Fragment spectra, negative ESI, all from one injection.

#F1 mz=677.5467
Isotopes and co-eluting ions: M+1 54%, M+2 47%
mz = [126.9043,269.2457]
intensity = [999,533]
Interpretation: Reads as inorganic or metal-containing ion. This scan alone may not settle the call. Retention time: 551 s.

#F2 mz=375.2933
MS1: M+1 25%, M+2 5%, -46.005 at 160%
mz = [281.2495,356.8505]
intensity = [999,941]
ion = ["C18H33O2- (loss of C3H10OS)",""]
Interpretation: Best ion formula, uncertain: C21H43O3S-. Another ion of the same compound would help confirm this. Retention time: 552 s.

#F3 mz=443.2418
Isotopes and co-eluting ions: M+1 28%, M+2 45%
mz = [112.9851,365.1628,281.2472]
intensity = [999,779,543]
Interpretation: Best ion formula, uncertain: C20H40ClO8-. Another ion of the same compound would help confirm this. Some main peaks are unassigned, so the spectrum may be mixed. Retention time: 553 s.

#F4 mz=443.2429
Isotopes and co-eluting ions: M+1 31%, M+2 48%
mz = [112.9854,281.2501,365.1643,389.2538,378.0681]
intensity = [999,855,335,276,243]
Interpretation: Composition C26H35O6-; not identified further. This scan alone may not settle the call. Some main peaks are unassigned, so the spectrum may be mixed. Retention time: 554 s.

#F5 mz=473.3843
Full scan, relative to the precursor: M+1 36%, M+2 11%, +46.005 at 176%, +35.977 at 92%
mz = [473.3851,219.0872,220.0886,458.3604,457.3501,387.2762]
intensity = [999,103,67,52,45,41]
ion = ["C27H53O6- precursor","C9H15O6-","","","","C21H39O6- (loss of C6H14)"]
Interpretation: Best ion formula, uncertain: C27H53O6-. Another ion of the same compound would help confirm this. Retention time: 555 s.

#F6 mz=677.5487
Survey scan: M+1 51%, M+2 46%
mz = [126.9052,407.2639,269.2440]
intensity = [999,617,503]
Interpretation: Reads as inorganic or metal-containing ion. This scan alone may not settle the call. Retention time: 556 s.

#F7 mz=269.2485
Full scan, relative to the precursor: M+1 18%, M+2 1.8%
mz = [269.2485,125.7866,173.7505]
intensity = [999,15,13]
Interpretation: Best ion formula, uncertain: C17H33O2-. This scan alone may not settle the call. Retention time: 558 s.

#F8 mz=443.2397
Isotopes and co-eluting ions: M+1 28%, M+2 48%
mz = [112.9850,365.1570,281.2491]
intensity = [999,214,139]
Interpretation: Best ion formula, uncertain: C24H40ClO3S-. Another ion of the same compound would help confirm this. Some main peaks are unassigned, so the spectrum may be mixed. Retention time: 558 s.

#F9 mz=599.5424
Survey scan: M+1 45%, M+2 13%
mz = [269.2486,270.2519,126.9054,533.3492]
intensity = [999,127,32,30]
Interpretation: Candidate ion formulas, none certain: C40H71O3- 0.62. The first would be C40H72O3 as [M-H]-. Retention time: 560 s.

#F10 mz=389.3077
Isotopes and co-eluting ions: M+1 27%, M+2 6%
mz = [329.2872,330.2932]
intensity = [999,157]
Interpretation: Composition C25H41O3-; not identified further. This scan alone may not settle the call. Retention time: 560 s.

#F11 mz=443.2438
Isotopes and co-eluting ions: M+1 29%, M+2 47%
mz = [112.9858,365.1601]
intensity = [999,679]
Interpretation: Composition C26H35O6-; not identified further. This scan alone may not settle the call. Some main peaks are unassigned, so the spectrum may be mixed. Retention time: 562 s.

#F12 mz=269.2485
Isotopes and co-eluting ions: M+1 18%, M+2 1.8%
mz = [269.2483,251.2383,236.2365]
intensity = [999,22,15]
ion = ["C17H33O2- precursor","C17H31O- (loss of H2O)",""]
Interpretation: Composition C17H33O2-; not identified further. This scan alone may not settle the call. Retention time: 562 s.
Candidates for C17H34O2 [M-H]-, with the chance of each: Isopropyl myristate, CCCCCCCCCCCCCC(=O)OC(C)C, p=0.26 | something else, p=0.74

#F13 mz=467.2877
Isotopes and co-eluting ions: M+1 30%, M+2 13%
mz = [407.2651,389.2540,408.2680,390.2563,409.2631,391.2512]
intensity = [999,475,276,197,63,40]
ion = ["C20H39O8- (loss of C2H4O2)","C20H37O7- (loss of C2H6O3)","","","",""]
Interpretation: Best ion formula, uncertain: C22H43O10-. Another ion of the same compound would help confirm this. Retention time: 566 s.

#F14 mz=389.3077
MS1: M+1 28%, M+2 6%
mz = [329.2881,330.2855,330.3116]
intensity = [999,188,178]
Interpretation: Composition C25H41O3-; not identified further. This scan alone may not settle the call. Retention time: 568 s.

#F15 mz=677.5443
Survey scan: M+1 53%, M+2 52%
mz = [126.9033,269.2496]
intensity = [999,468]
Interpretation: Reads as inorganic or metal-containing ion. This scan alone may not settle the call. Retention time: 569 s.

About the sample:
Acquired on: Bruker timsTOF
Run type: blank
Title: Seasonal Signatures in Asparagopsis taxiformis (Rhodophyta) Holobiont: Linking Epiphytic Microbial Communities, Metabolite Profiles, and Bioactivity
